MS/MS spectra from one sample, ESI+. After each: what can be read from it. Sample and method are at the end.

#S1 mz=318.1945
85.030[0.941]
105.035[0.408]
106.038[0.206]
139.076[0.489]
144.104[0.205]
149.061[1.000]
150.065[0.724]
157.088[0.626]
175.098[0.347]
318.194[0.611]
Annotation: A weak lead: CAR 8:1;O2, C15H27NO6, [M+H]+. A better scan would help confirm this. Observed at 152 s.
Assigned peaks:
  m/z 85.030 C4H5O2+
  m/z 105.035 C7H5O+
  m/z 139.076 C8H11O2+
  m/z 144.104 C7H14NO2+
  m/z 149.061 C9H9O2+
  m/z 157.088 C8H13O3+
  m/z 175.098 C8H15O4+
  m/z 318.194 C15H28NO6+ (precursor)

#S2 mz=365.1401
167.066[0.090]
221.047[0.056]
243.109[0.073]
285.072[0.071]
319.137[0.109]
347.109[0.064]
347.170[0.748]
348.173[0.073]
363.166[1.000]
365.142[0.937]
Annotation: Composition C20H22NaO5+; not identified further. This ion alone may not settle the call. Observed at 153 s.

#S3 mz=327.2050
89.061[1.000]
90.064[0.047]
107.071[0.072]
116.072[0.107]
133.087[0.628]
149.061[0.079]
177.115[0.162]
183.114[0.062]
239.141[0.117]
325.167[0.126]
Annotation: Best ion formula, uncertain: C15H27N4O4+. A better scan would help confirm this. Observed at 156 s.
Assigned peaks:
  m/z 107.071 C4H11O3+
  m/z 116.072 C5H10NO2+
  m/z 149.061 C9H9O2+
  m/z 183.114 C9H15N2O2+
  m/z 239.141 C12H19N2O3+

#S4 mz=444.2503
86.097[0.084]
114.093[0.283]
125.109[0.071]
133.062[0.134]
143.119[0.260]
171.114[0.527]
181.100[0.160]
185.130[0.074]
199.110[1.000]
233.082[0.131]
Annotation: Likely formula C19H33N5O7 ([M+H]+, ion C19H34N5O7+). A better scan would help confirm this. Observed at 160 s.
Assigned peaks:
  m/z 86.097 C5H12N+
  m/z 114.093 C6H12NO+
  m/z 125.109 C7H13N2+
  m/z 133.062 C4H9N2O3+
  m/z 143.119 C7H15N2O+
  m/z 171.114 C8H15N2O2+
  m/z 185.130 C9H17N2O2+

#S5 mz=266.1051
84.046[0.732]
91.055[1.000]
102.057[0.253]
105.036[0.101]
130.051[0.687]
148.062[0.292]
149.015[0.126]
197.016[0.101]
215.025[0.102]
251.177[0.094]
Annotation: Likely N-Phenylacetylglutamic acid, O=C(O)CCC(NC(=O)Cc1ccccc1)C(=O)O (C13H15NO5, [M+H]+). Observed at 162 s.
Assigned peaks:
  m/z 84.046 C4H6NO+
  m/z 91.055 C7H7+ benzyl/tropylium
  m/z 102.057 C4H8NO2+
  m/z 130.051 C5H8NO3+
  m/z 148.062 C5H10NO4+ from *NC(CCC(=O)O)C(=O)O
Possible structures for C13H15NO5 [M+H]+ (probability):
  N-Phenylacetylglutamic acid, O=C(O)CCC(NC(=O)Cc1ccccc1)C(=O)O (83%)
  other (17%)

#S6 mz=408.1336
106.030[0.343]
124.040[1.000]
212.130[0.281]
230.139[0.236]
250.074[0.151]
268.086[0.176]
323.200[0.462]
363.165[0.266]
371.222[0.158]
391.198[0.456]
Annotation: Best ion formula, uncertain: C19H22NO9+. A better scan would help confirm this. Observed at 167 s.
Assigned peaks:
  m/z 106.030 C6H4NO+
  m/z 124.040 C6H6NO2+
  m/z 212.130 C11H18NO3+
  m/z 250.074 C12H12NO5+

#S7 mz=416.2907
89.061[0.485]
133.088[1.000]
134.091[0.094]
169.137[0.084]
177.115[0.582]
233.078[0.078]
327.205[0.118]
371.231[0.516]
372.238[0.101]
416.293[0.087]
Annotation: Best ion formula, uncertain: C18H42NO9+. A better scan would help confirm this. Observed at 169 s.
Assigned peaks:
  m/z 89.061 C4H9O2+
  m/z 133.088 C6H13O3+
  m/z 327.205 C14H31O8+
  m/z 371.231 C16H35O9+

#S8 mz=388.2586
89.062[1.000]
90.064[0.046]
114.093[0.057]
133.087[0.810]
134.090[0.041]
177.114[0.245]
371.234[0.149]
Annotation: Likely Octaethylene glycol, OCCOCCOCCOCCOCCOCCOCCOCCO (C16H34O9, [M+NH4]+). A better scan would help confirm this. Observed at 170 s.
Assigned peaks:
  m/z 89.062 C4H9O2+ from *CCOCCO
  m/z 133.087 C6H13O3+ from *CCOCCOCCO
  m/z 177.114 C8H17O4+ from *CCOCCOCCOCCO
Possible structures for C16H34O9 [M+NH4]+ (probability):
  Octaethylene glycol, OCCOCCOCCOCCOCCOCCOCCOCCO (73%)
  other (27%)

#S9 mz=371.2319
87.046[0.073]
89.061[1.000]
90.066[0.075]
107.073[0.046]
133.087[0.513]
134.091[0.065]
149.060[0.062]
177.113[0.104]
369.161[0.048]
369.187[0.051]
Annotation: Likely Octaethylene glycol, OCCOCCOCCOCCOCCOCCOCCOCCO (C16H34O9, [M+H]+). Observed at 170 s.
Assigned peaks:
  m/z 87.046 C4H7O2+
  m/z 89.061 C4H9O2+ from *CCOCCO
  m/z 133.087 C6H13O3+ from *CCOCCOCCO
  m/z 149.060 C9H9O2+
  m/z 177.113 C8H17O4+ from *CCOCCOCCOCCO
Possible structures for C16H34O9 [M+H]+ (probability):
  Octaethylene glycol, OCCOCCOCCOCCOCCOCCOCCOCCO (90%)
  other (10%)

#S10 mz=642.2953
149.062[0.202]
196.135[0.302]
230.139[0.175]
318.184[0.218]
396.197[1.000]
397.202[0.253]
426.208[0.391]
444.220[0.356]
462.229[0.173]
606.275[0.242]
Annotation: Best ion formula, uncertain: C29H44N3O13+. Observed at 173 s.
Assigned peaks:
  m/z 149.062 C9H9O2+
  m/z 196.135 C11H18NO2+
  m/z 230.139 C11H20NO4+
  m/z 318.184 C17H24N3O3+
  m/z 396.197 C15H30N3O9+
  m/z 426.208 C16H32N3O10+

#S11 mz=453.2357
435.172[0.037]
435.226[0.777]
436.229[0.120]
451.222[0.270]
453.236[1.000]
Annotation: Likely formula C19H34N4O7 ([M+Na]+, ion C19H34N4NaO7+). This ion alone may not settle the call. Observed at 173 s.
Assigned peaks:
  m/z 435.226 C19H32N4NaO6+
  m/z 453.236 C19H34N4NaO7+ (precursor)

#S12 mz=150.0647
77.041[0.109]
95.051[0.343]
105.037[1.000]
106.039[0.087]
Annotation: Likely formula C7H7N3O ([M+H]+, ion C7H8N3O+). Some main peaks are unassigned, so the spectrum may be mixed. Observed at 174 s.

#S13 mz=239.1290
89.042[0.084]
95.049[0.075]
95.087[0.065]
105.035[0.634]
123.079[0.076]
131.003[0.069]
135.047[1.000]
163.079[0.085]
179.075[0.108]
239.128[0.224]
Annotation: Best ion formula, uncertain: C13H19O4+. A better scan would help confirm this. Some main peaks are unassigned, so the spectrum may be mixed. Observed at 177 s.

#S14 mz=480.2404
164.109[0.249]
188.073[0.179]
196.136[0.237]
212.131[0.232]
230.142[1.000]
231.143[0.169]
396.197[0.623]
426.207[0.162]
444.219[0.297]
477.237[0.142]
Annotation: Likely formula C23H33N3O8 ([M+H]+, ion C23H34N3O8+). A better scan would help confirm this. Observed at 177 s.
Assigned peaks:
  m/z 164.109 C10H14NO+
  m/z 188.073 C11H10NO2+
  m/z 212.131 C11H18NO3+
  m/z 396.197 C22H26N3O4+
  m/z 426.207 C23H28N3O5+
  m/z 444.219 C23H30N3O6+
Possible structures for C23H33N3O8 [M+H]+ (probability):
  CC(C)CC(NCC(=O)C(O)C(O)C(O)CO)C(=O)NC(Cc1c[nH]c2ccccc12)C(=O)O (in silico) (11%)
  CCC(C)C(NCC(=O)C(O)C(O)C(O)CO)C(=O)NC(Cc1c[nH]c2ccccc12)C(=O)O (in silico) (3%)
  other (86%)

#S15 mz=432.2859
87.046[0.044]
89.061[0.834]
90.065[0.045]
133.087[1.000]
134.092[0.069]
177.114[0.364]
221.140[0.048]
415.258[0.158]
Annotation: Likely Nonaethylene glycol, OCCOCCOCCOCCOCCOCCOCCOCCOCCO (C18H38O10, [M+NH4]+). Observed at 178 s.
Assigned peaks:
  m/z 87.046 C4H7O2+
  m/z 89.061 C4H9O2+ from *CCOCCO
  m/z 133.087 C6H13O3+ from *CCOCCOCCO
  m/z 177.114 C8H17O4+ from *CCOCCOCCOCCO
  m/z 221.140 C10H21O5+ from *CCOCCOCCOCCOCCO
  m/z 415.258 C18H39O10+
Possible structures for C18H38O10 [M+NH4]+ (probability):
  Nonaethylene glycol, OCCOCCOCCOCCOCCOCCOCCOCCOCCO (88%)
  other (12%)

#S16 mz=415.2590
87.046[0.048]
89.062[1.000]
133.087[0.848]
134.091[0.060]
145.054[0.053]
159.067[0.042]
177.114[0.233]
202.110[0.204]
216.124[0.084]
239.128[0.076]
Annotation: Likely Nonaethylene glycol, OCCOCCOCCOCCOCCOCCOCCOCCOCCO (C18H38O10, [M+H]+). Observed at 179 s.
Assigned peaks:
  m/z 87.046 C4H7O2+
  m/z 89.062 C4H9O2+ from *CCOCCO
  m/z 133.087 C6H13O3+ from *CCOCCOCCO
  m/z 159.067 C7H11O4+
  m/z 177.114 C8H17O4+ from *CCOCCOCCOCCO
Possible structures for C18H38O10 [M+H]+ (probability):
  Nonaethylene glycol, OCCOCCOCCOCCOCCOCCOCCOCCOCCO (79%)
  other (21%)

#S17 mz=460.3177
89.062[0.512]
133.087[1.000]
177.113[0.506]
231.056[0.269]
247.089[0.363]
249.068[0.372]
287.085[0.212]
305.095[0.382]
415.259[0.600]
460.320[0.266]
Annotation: Best ion formula, uncertain: C20H46NO10+. A better scan would help confirm this. Observed at 179 s.
Assigned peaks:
  m/z 133.087 C6H13O3+
  m/z 177.113 C8H17O4+
  m/z 415.259 C18H39O10+
Possible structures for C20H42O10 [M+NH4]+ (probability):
  PEG-10EO, CCOCCOCCOCCOCCOCCOCCOCCOCCOCCO (8%)
  CCC(O)COCCOCCOCCOCCOCCOCCOCCOCCO (3%)
  other (89%)

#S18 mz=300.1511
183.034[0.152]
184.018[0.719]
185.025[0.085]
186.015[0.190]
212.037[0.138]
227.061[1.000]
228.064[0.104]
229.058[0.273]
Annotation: Tentatively Metoclopramide, CCN(CC)CCNC(=O)c1cc(Cl)c(N)cc1OC (C14H22ClN3O2, [M+H]+). A better scan would help confirm this. Observed at 182 s.
Assigned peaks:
  m/z 183.034 C8H8ClN2O+
  m/z 184.018 C8H7ClNO2+
  m/z 227.061 C10H12ClN2O2+
Possible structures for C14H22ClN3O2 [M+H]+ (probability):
  Metoclopramide, CCN(CC)CCNC(=O)c1cc(Cl)c(N)cc1OC (57%)
  other (43%)

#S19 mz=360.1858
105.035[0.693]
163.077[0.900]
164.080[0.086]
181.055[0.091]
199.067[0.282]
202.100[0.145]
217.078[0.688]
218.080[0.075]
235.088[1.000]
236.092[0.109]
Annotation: Best ion formula, uncertain: C20H26NO5+. A better scan would help confirm this. Some main peaks are unassigned, so the spectrum may be mixed. Observed at 184 s.

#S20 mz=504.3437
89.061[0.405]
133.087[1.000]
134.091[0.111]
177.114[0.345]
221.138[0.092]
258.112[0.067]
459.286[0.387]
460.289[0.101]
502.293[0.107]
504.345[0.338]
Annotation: Tentatively CCOCCOCCOCCOCCOCCOCCOCCOCCOCCOCCO (C22H46O11, [M+NH4]+). A better scan would help confirm this. Observed at 187 s.
Assigned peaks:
  m/z 89.061 C4H9O2+
  m/z 133.087 C6H13O3+
  m/z 177.114 C8H17O4+
  m/z 221.138 C10H21O5+
  m/z 459.286 C20H43O11+
  m/z 504.345 C22H50NO11+ (precursor)
Possible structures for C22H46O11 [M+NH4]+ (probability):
  CCOCCOCCOCCOCCOCCOCCOCCOCCOCCOCCO (54%)
  OCCOCCOCCOCCOCCCCOCCOCCOCCOCCOCCO (3%)
  other (43%)

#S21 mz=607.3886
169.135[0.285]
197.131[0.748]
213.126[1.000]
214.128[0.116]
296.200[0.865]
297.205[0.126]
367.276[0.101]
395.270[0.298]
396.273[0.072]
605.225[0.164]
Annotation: Likely formula C30H50N6O7 ([M+H]+, ion C30H51N6O7+). A better scan would help confirm this. Observed at 189 s.
Assigned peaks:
  m/z 169.135 C9H17N2O+
  m/z 197.131 C10H17N2O2+
  m/z 213.126 C10H17N2O3+
  m/z 367.276 C24H35N2O+
Possible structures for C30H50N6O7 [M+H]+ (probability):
  CC(C)C(NC(=O)C1CCCN1)C(=O)NC(C(=O)NC(C(=O)N1CCCC1C(=O)N1CCCC1C(=O)O)C(C)C)C(C)C (45%)
  CC(C)C(N)C(=O)N1CCCC1C(=O)NC(C(=O)NC(C(=O)N1CCCC1C(=O)N1CCCC1C(=O)O)C(C)C)C(C)C (in silico) (3%)
  other (52%)

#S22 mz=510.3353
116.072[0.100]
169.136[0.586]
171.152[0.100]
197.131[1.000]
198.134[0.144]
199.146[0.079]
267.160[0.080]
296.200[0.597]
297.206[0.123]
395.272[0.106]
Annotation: Likely formula C25H43N5O6 ([M+H]+, ion C25H44N5O6+). A better scan would help confirm this. Observed at 190 s.
Assigned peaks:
  m/z 116.072 C5H10NO2+
  m/z 169.136 C9H17N2O+
  m/z 171.152 C9H19N2O+
  m/z 199.146 C10H19N2O2+
  m/z 296.200 C15H26N3O3+
Possible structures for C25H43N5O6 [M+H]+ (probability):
  CC(C)C(NC(=O)C1CCCN1)C(=O)NC(C(=O)NC(C(=O)N1CCCC1C(=O)O)C(C)C)C(C)C (in silico) (11%)
  CC(C)C(N)C(=O)NC(C(=O)N1CCCC1C(=O)NC(C(=O)N1CCCC1C(=O)O)C(C)C)C(C)C (6%)
  CC(C)C(N)C(=O)NC(C(=O)NC(C(=O)N1CCCC1C(=O)N1CCCC1C(=O)O)C(C)C)C(C)C (5%)
  other (78%)

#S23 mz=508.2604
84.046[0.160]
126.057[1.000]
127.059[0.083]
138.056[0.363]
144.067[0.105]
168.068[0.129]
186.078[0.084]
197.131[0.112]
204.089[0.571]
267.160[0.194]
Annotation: Best ion formula, uncertain: C26H38NO9+. Observed at 192 s.
Assigned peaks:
  m/z 84.046 C4H6NO+
  m/z 126.057 C6H8NO2+
  m/z 138.056 C7H8NO2+
  m/z 144.067 C6H10NO3+
  m/z 168.068 C8H10NO3+
  m/z 186.078 C8H12NO4+
  m/z 204.089 C8H14NO5+
  m/z 267.160 C15H23O4+
Possible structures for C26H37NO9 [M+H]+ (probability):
  CC(=O)NC1C(OC2C(O)C(O)C3(C)CCC4c5ccc(O)cc5CCC4C23)OC(CO)C(O)C1O (27%)
  CC(=O)NC1C(OC2C(O)C(O)C3C4CCc5cc(O)ccc5C4CCC23C)OC(CO)C(O)C1O (in silico) (4%)
  CC(=O)NC1C(OC2C(O)C3C4CCc5cc(O)ccc5C4CCC3(C)C2O)OC(CO)C(O)C1O (in silico) (3%)
  other (66%)

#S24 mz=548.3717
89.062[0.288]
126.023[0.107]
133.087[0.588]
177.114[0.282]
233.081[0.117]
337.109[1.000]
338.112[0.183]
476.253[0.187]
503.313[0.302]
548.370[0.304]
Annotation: Best ion formula, uncertain: C24H54NO12+. A better scan would help confirm this. Observed at 193 s.
Assigned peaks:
  m/z 89.062 C4H9O2+
  m/z 133.087 C6H13O3+
  m/z 177.114 C8H17O4+
  m/z 233.081 C13H13O4+
  m/z 503.313 C22H47O12+
  m/z 548.370 C24H54NO12+ (precursor)
Possible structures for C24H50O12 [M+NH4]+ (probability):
  CCOCCOCCOCCOCCOCCOCCOCCOCCOCCOCCOCCO (in silico) (10%)
  other (90%)

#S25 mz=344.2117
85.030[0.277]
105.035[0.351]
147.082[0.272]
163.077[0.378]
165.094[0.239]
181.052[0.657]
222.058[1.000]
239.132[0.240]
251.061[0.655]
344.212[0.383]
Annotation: Best ion formula, uncertain: C17H30NO6+. Observed at 196 s.
Assigned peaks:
  m/z 85.030 C4H5O2+
  m/z 105.035 C7H5O+
  m/z 147.082 C10H11O+
  m/z 163.077 C10H11O2+
  m/z 165.094 C10H13O2+
  m/z 181.052 C9H9O4+
  m/z 344.212 C17H30NO6+ (precursor)

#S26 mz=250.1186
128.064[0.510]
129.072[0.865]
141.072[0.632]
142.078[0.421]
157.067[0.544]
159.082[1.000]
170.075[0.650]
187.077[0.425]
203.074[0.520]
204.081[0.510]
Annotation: Best ion formula, uncertain: C14H17O4+. What was isolated is the M+1 isotope of that ion. Observed at 197 s.

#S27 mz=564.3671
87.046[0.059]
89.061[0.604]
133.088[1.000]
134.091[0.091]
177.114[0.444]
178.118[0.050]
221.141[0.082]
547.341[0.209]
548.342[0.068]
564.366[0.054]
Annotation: Best ion formula, uncertain: C24H54NO13+. A better scan would help confirm this. Observed at 198 s.
Assigned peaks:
  m/z 87.046 C4H7O2+
  m/z 89.061 C4H9O2+
  m/z 133.088 C6H13O3+
  m/z 177.114 C8H17O4+
  m/z 221.141 C10H21O5+
  m/z 547.341 C24H51O13+
  m/z 564.366 C24H54NO13+ (precursor)
Possible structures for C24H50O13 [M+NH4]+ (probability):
  dodecaethylene glycol, OCCOCCOCCOCCOCCOCCOCCOCCOCCOCCOCCOCCO (29%)
  other (71%)

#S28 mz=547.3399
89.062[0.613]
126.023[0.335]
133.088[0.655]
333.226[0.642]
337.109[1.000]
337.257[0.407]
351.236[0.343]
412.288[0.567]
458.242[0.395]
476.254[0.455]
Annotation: Best ion formula, uncertain: C24H51O13+. A better scan would help confirm this. Observed at 200 s.

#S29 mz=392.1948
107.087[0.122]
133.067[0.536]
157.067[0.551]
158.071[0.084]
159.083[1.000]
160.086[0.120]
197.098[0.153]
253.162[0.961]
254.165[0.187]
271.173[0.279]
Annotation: Best ion formula, uncertain: C21H30NO4S+. A better scan would help confirm this. Observed at 202 s.
Assigned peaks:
  m/z 107.087 C8H11+

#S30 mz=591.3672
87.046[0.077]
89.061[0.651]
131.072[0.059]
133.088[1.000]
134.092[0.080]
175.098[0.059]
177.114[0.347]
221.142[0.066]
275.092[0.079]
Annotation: Tentatively HO-PEG13-OH, OCCOCCOCCOCCOCCOCCOCCOCCOCCOCCOCCOCCOCCO (C26H54O14, [M+H]+). A better scan would help confirm this. Observed at 203 s.
Assigned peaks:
  m/z 87.046 C4H7O2+
  m/z 89.061 C4H9O2+
  m/z 131.072 C6H11O3+
  m/z 133.088 C6H13O3+
  m/z 175.098 C8H15O4+
  m/z 177.114 C8H17O4+
  m/z 221.142 C10H21O5+
  m/z 275.092 C15H15O5+
Possible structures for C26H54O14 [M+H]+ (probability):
  HO-PEG13-OH, OCCOCCOCCOCCOCCOCCOCCOCCOCCOCCOCCOCCOCCO (70%)
  other (30%)

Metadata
Source: Homo sapiens
MS platform: maXis
Preparation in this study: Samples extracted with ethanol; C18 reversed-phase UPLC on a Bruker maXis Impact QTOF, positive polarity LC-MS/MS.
Clinical group: healthy late preterm infant
Material: feces
Method: C18 RP-UPLC maXis Impact positive mode
